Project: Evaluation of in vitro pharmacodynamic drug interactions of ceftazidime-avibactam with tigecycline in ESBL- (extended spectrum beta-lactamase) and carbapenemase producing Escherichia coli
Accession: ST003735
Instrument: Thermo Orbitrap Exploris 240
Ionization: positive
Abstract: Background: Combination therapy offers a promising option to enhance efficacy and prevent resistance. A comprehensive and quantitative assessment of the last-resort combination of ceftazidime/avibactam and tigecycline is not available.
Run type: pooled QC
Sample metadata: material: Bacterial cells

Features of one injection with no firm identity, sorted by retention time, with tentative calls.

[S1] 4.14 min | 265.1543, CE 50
Strong: [72.081 [C4H10N+]]
Medium: [166.086 [C9H12NO2+ (loss of C5H9NO)], 120.081 [C8H10N+], 55.054 [C4H7+]]
Weak: [86.096]
Call: [M+H]+ of C14H20N2O3; probably Valylphenylalanine, CC(C)C(N)C(=O)NC(Cc1ccccc1)C(=O)O or a near isomer.
Ranked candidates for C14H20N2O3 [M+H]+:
0.44 Valylphenylalanine, CC(C)C(N)C(=O)NC(Cc1ccccc1)C(=O)O
0.56 other

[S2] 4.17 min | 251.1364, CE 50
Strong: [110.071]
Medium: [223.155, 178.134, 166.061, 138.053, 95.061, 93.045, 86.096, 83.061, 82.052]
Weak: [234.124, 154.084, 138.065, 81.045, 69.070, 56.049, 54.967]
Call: Ion formula C11H20N2NaO3+; adduct and structure open. Another ion of the same compound would help confirm this. The spectrum may be mixed.

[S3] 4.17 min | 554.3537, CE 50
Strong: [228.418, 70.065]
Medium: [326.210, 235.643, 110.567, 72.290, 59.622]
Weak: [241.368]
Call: Best ion formula, uncertain: C27H48N5O7+. This scan alone may not settle the call. Some main peaks are unassigned, so the spectrum may be mixed.

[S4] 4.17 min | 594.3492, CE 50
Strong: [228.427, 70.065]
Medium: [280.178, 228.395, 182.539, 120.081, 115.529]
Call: Best ion formula, uncertain: C29H48N5O8+. Another ion of the same compound would help confirm this. Some main peaks are unassigned, so the spectrum may be mixed.

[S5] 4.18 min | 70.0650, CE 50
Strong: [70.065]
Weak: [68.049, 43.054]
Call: Ion formula C4H8N+; adduct and structure open. Possibly formed in the source. The spectrum may be mixed.

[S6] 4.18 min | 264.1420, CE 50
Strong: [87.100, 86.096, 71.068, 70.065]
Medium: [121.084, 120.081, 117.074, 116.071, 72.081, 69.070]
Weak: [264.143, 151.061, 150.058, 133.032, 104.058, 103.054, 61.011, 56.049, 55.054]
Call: Best ion formula, uncertain: C14H19N2O3+. The selected precursor is its M+1 isotope peak.

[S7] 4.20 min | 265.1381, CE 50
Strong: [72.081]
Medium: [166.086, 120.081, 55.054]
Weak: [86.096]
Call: Small ions: 120.081 C8H10N+, 72.081 C4H10N+, 55.054 C4H7+. Often a marker: 120.081 (phenylalanine immonium); isomers are possible. The spectrum may be mixed.

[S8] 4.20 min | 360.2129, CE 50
Strong: [70.065 [C4H8N+]]
Medium: [263.139 [C14H19N2O3+ (loss of C2H11NO3)], 217.133 [C13H17N2O+], 120.081 [C8H10N+], 116.070 [C5H10NO2+]]
Weak: [126.055, 98.060, 86.096]
Call: Best ion formula, uncertain: C16H30N3O6+. The call may need more than this one scan. The spectrum may be mixed.
Ranked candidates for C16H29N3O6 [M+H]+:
0.05 Ile-Val-Glu, CCC(C)C(N)C(=O)NC(C(=O)NC(CCC(=O)O)C(=O)O)C(C)C
0.04 Leu-Val-Glu, CC(C)CC(N)C(=O)NC(C(=O)NC(CCC(=O)O)C(=O)O)C(C)C
0.03 Val-Ile-Glu, CCC(C)C(NC(=O)C(N)C(C)C)C(=O)NC(CCC(=O)O)C(=O)O
0.88 other
